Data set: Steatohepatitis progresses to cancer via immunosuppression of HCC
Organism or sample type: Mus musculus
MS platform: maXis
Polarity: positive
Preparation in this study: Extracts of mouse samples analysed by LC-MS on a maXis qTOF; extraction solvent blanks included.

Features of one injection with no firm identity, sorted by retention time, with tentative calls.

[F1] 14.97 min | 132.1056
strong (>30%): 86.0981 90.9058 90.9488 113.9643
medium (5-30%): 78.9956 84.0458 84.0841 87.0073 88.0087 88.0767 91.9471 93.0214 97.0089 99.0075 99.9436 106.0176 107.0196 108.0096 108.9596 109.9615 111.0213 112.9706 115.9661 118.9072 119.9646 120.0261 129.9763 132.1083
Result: Not annotated.

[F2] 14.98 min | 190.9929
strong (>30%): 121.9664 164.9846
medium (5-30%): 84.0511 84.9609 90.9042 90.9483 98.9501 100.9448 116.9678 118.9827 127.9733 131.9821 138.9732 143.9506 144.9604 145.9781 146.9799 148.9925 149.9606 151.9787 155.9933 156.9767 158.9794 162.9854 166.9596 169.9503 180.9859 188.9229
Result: Likely inorganic or metal-containing ion. Confidence 0.65.

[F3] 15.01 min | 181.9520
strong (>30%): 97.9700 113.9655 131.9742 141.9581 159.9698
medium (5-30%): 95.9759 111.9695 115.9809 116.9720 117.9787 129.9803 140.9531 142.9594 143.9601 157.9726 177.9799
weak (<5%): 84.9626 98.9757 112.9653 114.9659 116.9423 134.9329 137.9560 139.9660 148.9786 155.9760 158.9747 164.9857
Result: Likely inorganic or metal-containing ion. Confidence 0.80.
